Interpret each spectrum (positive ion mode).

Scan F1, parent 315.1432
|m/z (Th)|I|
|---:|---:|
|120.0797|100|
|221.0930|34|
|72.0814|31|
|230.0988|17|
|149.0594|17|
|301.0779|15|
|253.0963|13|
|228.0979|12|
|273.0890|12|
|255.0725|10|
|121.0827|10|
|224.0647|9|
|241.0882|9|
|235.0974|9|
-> Low-mass fragments fit 72.0814 C4H10N+. tR 4.6 min.

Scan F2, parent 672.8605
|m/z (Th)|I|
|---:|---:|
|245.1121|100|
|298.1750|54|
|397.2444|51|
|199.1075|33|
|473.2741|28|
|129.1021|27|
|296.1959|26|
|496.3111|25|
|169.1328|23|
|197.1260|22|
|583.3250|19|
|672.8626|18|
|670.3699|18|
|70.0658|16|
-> Low-mass fragments fit 70.0658 C4H8N+. tR 4.7 min.

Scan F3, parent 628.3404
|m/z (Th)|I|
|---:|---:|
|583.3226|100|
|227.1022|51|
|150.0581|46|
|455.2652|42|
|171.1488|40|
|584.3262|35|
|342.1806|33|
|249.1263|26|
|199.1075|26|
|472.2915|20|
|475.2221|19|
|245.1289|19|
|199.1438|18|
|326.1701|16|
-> Unassigned. tR 4.7 min.

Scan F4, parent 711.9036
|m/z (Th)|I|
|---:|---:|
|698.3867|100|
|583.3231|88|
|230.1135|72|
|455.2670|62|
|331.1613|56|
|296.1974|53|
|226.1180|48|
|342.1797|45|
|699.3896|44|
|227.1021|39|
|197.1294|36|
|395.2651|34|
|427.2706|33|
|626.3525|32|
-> Unassigned. tR 4.7 min.

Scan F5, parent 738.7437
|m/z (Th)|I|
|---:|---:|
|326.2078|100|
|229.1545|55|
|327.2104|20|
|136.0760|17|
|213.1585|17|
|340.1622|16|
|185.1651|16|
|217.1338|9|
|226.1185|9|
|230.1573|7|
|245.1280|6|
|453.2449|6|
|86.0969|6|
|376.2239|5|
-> Low-mass fragments fit 136.0760 C8H10NO+, 86.0969 C5H12N+. tR 4.7 min.

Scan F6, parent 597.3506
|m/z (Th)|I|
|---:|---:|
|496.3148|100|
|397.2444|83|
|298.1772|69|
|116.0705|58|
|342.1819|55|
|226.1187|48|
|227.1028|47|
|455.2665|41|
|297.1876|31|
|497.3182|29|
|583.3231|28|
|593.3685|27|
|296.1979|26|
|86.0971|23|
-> Low-mass fragments fit 116.0705 C5H10NO2+, 86.0971 C5H12N+. tR 4.7 min.

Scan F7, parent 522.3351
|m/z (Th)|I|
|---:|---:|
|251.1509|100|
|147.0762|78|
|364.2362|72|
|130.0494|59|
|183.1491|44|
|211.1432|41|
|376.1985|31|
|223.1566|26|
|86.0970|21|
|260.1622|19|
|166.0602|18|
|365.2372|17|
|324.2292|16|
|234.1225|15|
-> Low-mass fragments fit 147.0762 C5H11N2O3+, 130.0494 C5H8NO3+, 86.0970 C5H12N+. tR 4.7 min.

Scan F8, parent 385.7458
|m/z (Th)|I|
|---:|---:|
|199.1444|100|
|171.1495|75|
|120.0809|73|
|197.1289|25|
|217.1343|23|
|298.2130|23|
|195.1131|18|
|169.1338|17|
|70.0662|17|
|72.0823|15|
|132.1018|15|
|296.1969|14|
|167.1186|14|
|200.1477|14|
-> Low-mass fragments fit 171.1495 C9H19N2O+, 169.1338 C9H17N2O+, 167.1186 C9H15N2O+. tR 4.8 min.

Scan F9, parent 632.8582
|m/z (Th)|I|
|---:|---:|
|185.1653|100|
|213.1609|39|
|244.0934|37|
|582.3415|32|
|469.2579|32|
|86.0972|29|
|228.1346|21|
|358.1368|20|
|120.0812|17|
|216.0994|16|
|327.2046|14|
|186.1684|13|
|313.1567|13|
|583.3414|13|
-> Low-mass fragments fit 86.0972 C5H12N+. tR 4.8 min.

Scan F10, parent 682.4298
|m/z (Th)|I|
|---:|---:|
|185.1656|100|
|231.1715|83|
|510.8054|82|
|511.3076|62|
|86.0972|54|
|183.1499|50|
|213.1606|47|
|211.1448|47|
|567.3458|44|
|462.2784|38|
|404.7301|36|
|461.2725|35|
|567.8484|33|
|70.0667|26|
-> Low-mass fragments fit 86.0972 C5H12N+. tR 4.8 min.

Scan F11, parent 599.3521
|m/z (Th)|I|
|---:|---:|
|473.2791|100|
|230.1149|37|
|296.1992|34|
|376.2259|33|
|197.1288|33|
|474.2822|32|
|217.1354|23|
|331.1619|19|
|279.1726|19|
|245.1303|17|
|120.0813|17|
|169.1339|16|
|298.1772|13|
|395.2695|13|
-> Low-mass fragments fit 169.1339 C9H17N2O+. tR 4.8 min.

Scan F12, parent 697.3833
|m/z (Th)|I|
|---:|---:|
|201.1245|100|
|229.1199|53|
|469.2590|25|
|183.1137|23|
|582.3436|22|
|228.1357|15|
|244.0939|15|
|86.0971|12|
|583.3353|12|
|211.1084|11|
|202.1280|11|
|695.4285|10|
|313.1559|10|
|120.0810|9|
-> Low-mass fragments fit 86.0971 C5H12N+. tR 4.8 min.

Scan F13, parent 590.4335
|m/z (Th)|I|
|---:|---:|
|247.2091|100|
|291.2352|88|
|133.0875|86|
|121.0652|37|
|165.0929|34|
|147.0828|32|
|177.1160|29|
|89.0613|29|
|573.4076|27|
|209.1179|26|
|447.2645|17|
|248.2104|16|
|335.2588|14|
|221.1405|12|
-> Neutral losses: NH3 to 573.4076. Low-mass fragments fit 121.0652 C8H9O+. tR 7.8 min.

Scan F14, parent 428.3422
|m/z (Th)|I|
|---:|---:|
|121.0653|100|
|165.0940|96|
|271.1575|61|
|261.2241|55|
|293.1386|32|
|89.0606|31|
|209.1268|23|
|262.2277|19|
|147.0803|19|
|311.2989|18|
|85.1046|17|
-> Low-mass fragments fit 121.0653 C8H9O+, 89.0606 C4H9O2+. tR 7.9 min.

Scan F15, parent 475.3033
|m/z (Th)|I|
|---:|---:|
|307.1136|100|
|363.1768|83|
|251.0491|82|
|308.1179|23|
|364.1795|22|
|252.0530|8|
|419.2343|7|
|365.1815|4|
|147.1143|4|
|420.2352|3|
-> Formula candidates: C26H44NaO6+ (67% of fragment height). tR 8.4 min.

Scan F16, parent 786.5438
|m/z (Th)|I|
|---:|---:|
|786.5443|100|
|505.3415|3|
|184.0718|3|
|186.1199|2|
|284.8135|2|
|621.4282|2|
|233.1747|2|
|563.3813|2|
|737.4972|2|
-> Tentative composition C44H78NNaO7P+. This ion alone may not settle the call. tR 10.1 min.
Annotated peaks: 184.0718 C9H12O4+• | 233.1747 C12H25O4+ | 786.5443 C44H78NNaO7P+ precursor

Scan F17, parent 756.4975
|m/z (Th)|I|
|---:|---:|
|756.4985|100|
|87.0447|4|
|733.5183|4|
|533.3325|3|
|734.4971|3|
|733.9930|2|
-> Tentative composition C44H71NO7P+. A better scan would help confirm this. tR 10.3 min.

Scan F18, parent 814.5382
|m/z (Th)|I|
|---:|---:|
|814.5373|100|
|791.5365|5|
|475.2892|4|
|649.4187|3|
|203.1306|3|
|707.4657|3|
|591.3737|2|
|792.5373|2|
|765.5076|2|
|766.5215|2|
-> Tentative composition C47H77NO8P+. A better scan would help confirm this. tR 10.6 min.

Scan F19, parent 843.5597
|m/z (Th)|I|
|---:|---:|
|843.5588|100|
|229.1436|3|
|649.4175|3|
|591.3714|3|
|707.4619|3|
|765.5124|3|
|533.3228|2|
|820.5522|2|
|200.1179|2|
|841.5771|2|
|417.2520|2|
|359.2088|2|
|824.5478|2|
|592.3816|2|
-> Tentative composition C46H81N2NaO8P+. This ion alone may not settle the call. tR 10.8 min.
Annotated peaks: 591.3714 C27H57N2NaO8P+ | 765.5124 C40H75N2NaO8P+ | 843.5588 C46H81N2NaO8P+ precursor

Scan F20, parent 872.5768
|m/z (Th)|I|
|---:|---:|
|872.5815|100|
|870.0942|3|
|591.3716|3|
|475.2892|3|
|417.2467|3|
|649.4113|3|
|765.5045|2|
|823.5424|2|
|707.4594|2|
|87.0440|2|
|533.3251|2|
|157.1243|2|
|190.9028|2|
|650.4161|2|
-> Tentative composition C50H83NO9P+. A better scan would help confirm this. tR 10.9 min.

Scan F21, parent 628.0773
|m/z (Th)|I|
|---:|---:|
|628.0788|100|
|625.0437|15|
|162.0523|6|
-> Likely inorganic or metal-containing ion. A better scan would help confirm this. tR 11.3 min.

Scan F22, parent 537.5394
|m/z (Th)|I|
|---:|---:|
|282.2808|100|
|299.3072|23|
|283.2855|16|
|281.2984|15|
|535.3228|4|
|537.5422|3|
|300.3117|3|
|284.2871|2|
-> Tentatively N-[2-(hexadecanoylamino)ethyl]hexadecanamide, CCCCCCCCCCCCCCCC(=O)NCCNC(=O)CCCCCCCCCCCCCCC or a related isomer (C34H68N2O2, [M+H]+). Likely class: Fatty Acyls. tR 12.0 min.
Annotated peaks: 282.2808 C18H36NO+ | 299.3072 C18H39N2O+
Chance of each structure for C34H68N2O2 [M+H]+: N-[2-(hexadecanoylamino)ethyl]hexadecanamide, CCCCCCCCCCCCCCCC(=O)NCCNC(=O)CCCCCCCCCCCCCCC 0.68 | other 0.32

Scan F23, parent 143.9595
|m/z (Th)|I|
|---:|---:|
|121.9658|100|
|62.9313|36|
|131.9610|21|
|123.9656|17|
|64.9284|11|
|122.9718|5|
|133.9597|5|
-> Likely inorganic or metal-containing ion. tR 12.3 min.

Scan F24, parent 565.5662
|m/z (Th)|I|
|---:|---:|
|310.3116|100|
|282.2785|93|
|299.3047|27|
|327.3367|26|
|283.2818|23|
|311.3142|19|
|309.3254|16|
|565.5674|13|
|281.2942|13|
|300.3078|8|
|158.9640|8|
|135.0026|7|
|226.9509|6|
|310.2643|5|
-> Tentatively N-[2-(hexadecanoylamino)ethyl]octadecanamide, CCCCCCCCCCCCCCCCCC(=O)NCCNC(=O)CCCCCCCCCCCCCCC or a related isomer (C36H72N2O2, [M+H]+). tR 13.1 min.
Annotated peaks: 281.2942 C18H37N2+ | 282.2785 C18H36NO+ | 299.3047 C18H39N2O+ | 309.3254 C20H41N2+ | 310.3116 C20H40NO+ | 327.3367 C20H43N2O+ | 565.5674 C36H73N2O2+ precursor
Chance of each structure for C36H72N2O2 [M+H]+: N-[2-(hexadecanoylamino)ethyl]octadecanamide, CCCCCCCCCCCCCCCCCC(=O)NCCNC(=O)CCCCCCCCCCCCCCC 0.63 | other 0.37

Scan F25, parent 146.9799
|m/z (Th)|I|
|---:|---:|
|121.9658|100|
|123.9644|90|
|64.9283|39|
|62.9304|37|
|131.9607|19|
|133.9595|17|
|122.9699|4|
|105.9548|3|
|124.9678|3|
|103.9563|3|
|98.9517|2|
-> Likely inorganic or metal-containing ion. tR 13.1 min.

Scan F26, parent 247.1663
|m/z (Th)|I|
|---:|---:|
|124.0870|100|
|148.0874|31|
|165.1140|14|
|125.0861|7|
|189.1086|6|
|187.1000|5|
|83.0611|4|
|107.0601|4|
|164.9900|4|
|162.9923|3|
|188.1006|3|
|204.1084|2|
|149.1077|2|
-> Tentative composition C12H19N6+. tR 13.1 min.
Annotated peaks: 83.0611 C4H7N2+ | 107.0601 C6H7N2+ | 124.0870 C6H10N3+ | 148.0874 C8H10N3+ | 165.1140 C8H13N4+

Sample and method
Source given for the study: food metagenome
Mass spectrometer: maXis
Extract: ethanol-water (19:1)
Setting: solid material, frozen
Method: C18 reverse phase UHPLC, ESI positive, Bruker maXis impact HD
Material: Cheese_cow_semi_hard_or_soft
Data set: GFOP - Food - Beverage - Data set 1
